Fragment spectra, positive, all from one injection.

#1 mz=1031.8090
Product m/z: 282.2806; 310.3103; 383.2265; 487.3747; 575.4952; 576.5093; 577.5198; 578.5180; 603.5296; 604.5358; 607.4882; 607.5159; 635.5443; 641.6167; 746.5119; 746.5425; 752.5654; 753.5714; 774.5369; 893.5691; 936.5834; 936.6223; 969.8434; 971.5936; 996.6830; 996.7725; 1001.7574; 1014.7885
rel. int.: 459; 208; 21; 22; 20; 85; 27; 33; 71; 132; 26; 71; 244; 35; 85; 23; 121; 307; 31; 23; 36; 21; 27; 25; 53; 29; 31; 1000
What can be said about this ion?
Ion formula probably C59H113N2NaO8P+. This ion alone may not settle the call. Confidence 0.55. Elutes at 522 s.
Fragment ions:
1014.7885 = C59H110NNaO8P+ (NH3 lost)
746.5119 = C41H74NNaO7P+
310.3103 = C20H40NO+
282.2806 = C18H36NO+

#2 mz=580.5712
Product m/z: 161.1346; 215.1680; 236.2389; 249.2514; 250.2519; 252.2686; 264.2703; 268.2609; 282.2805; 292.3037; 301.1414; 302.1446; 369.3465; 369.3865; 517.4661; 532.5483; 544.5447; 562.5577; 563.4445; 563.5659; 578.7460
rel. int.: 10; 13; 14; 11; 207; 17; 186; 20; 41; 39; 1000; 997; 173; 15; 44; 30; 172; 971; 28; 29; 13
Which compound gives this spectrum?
The ion is C37H74NO3+. Elutes at 469 s.

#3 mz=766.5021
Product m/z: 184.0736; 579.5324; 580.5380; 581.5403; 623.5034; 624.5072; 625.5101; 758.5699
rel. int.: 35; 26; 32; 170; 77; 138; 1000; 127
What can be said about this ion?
Ion formula probably C42H73NO9P+. This ion alone may not settle the call. Confidence 0.61. Elutes at 380 s.
Fragment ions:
623.5034 = C41H67O4+

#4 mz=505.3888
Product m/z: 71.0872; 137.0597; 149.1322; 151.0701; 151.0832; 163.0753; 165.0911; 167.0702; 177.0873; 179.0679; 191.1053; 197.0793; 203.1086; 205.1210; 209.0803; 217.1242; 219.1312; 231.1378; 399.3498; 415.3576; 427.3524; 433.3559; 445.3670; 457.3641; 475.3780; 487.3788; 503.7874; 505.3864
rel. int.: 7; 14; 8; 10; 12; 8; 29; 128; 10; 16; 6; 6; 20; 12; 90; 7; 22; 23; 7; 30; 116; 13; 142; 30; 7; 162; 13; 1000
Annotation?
Mass differences fit H2O to 487.3788, C2H4O2 to 445.3670. Low-mass fragments fit 149.1322 C11H17+. Elutes at 344 s.

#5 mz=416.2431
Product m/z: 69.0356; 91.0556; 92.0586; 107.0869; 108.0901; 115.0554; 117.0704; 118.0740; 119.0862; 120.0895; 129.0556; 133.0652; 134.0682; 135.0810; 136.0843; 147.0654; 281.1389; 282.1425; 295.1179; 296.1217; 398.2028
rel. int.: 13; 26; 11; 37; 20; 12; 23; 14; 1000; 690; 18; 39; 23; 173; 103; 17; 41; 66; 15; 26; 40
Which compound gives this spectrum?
Low-mass fragments fit 135.0810 C9H11O+, 119.0862 C9H11+. Elutes at 44 s.

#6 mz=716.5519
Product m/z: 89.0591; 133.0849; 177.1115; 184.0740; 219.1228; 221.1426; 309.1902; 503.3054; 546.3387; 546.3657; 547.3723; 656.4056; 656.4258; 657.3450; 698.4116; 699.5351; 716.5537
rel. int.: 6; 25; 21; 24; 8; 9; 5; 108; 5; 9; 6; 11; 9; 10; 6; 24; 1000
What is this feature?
Ion formula probably C36H78NO12+. This scan alone may not settle the call. Confidence 0.73. Elutes at 140 s.
Chance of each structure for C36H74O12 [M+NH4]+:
CCCCCCCCCCCCCCOCCOCCOCCOCCOCCOCCOCCOCCOCCOCCOCCO 30%
not listed 70%
Fragment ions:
716.5537 = C36H78NO12+ (precursor)
503.3054 = C22H47O12+
309.1902 = C14H29O7+
219.1228 = C10H19O5+
184.0740 = C9H12O4+•
177.1115 = C8H17O4+
133.0849 = C6H13O3+
89.0591 = C4H9O2+

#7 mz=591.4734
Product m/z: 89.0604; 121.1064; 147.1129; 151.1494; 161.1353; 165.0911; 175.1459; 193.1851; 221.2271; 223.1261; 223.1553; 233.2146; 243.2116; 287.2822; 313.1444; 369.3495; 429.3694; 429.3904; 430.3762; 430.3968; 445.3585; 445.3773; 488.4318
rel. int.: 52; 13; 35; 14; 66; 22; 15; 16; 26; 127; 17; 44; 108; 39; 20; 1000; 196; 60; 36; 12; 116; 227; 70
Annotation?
Ion formula probably C35H63N2O5+. Confidence 0.52. Elutes at 487 s.
Chance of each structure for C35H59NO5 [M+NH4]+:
CC(C)CCCC(C)C1CCC2C3CC=C4CC(OC(=O)CCC(=O)NCCOCCO)CCC4(C)C3CCC12C 25%
CC(C)CCCC(C)C1CCC2C3CC=C4CC(OC(=O)C(CO)NC(=O)OC(C)(C)C)CCC4(C)C3CCC12C 7%
not listed 68%
Fragment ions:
488.4318 = C28H58NO5+
445.3773 = C28H49N2O2+
429.3694 = C24H49N2O4+
243.2116 = C18H27+

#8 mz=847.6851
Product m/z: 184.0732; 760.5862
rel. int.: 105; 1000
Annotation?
Probably PC 39:1, C47H92NO8P, as [M+NH4]+. This scan alone may not settle the call. Confidence 0.74. Elutes at 403 s.
Fragment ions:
760.5862 = C42H83NO8P+ (C5H13N lost)
184.0732 = C5H15NO4P+

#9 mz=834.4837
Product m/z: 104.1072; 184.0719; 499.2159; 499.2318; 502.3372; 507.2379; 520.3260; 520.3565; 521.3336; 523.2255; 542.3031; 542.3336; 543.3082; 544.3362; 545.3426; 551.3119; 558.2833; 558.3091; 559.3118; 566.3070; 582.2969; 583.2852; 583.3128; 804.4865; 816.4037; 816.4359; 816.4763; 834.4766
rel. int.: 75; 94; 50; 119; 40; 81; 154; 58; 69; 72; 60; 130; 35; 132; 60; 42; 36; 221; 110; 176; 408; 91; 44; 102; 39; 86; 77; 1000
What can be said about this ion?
Mass differences fit H2O to 816.4763. Low-mass fragments fit 104.1072 C5H14NO+. Often a marker: 104.1072 (choline); isomers are possible. Elutes at 82 s.

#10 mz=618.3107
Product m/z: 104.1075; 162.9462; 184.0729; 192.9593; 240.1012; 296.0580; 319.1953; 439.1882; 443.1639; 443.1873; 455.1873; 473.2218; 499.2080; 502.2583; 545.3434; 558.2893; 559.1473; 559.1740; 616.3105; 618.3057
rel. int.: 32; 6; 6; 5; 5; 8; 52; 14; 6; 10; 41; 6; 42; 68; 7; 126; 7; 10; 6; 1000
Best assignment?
Mass differences fit C2H4O2 to 558.2893. Low-mass fragments fit 104.1075 C5H14NO+. Often a marker: 104.1075 (choline); isomers are possible. Elutes at 72 s.

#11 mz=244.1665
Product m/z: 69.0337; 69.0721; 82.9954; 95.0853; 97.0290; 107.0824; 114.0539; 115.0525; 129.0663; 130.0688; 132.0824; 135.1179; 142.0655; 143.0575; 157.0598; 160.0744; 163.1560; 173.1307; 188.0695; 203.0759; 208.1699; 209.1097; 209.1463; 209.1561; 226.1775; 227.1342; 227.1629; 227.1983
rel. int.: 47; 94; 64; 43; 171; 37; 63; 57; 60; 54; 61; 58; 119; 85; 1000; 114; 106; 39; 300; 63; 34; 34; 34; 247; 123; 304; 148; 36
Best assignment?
Ion C11H22N3O3+, likely [M+NH4]+ of C11H18N2O3; structure open. This scan alone may not settle the call. Confidence 0.70. Elutes at 30 s.
Chance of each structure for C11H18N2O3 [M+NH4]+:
pentobarbital, CCCC(C)C1(CC)C(=O)NC(=O)NC1=O 12%
5-ethyl-5-pentan-3-yl-1,3-diazinane-2,4,6-trione, CCC(CC)C1(CC)C(=O)NC(=O)NC1=O 7%
5-ethyl-5-(2-methylbutan-2-yl)-1,3-diazinane-2,4,6-trione, CCC(C)(C)C1(CC)C(=O)NC(=O)NC1=O 4%
not listed 77%
Fragment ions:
157.0598 = C6H9N2O3+ (C5H13N lost)
129.0663 = C5H9N2O2+
114.0539 = C5H8NO2+
97.0290 = C5H5O2+
95.0853 = C7H11+
69.0337 = C4H5O+

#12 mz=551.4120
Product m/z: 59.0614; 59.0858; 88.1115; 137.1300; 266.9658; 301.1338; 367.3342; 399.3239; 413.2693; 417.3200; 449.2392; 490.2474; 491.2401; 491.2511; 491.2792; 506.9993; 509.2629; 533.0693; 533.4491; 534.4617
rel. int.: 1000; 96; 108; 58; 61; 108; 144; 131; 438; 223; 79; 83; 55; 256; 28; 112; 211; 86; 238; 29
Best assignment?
Low-mass fragments fit 88.1115 C5H14N+, 59.0858 C4H11+, 59.0614 C2H7N2+. Elutes at 254 s.

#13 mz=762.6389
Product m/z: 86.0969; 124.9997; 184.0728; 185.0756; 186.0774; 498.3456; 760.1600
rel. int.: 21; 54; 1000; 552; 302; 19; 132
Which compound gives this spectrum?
Ion formula probably C42H87N3O6P+. The selected precursor is its M+2 isotope peak. Confidence 0.50. Elutes at 404 s.

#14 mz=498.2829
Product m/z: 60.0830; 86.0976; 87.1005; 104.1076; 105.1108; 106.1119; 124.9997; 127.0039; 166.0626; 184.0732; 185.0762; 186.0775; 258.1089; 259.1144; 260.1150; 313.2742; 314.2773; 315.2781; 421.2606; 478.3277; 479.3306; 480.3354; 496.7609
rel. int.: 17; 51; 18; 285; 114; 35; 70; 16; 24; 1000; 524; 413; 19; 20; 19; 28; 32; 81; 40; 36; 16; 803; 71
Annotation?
A weak lead: PC 14:0;O, C22H44NO9P, [M+H]+. Elutes at 99 s.

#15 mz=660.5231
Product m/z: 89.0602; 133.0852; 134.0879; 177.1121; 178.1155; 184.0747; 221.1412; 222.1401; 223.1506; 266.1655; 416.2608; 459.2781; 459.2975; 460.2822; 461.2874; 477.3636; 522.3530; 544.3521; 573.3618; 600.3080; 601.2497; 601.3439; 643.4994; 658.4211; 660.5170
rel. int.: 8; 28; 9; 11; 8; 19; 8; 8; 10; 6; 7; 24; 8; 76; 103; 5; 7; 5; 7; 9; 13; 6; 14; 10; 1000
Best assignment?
Mass differences fit NH3 to 643.4994. Low-mass fragments fit 89.0602 C4H9O2+. Tentative formulas, best first: C40H70NO6+ (55% of fragment height). Elutes at 110 s.

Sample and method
Sample origin: Mus musculus
Sample metadata: treatment: high-fat diet; material: plasma; time: 24 weeks of age; strain: C57BL/6
Title: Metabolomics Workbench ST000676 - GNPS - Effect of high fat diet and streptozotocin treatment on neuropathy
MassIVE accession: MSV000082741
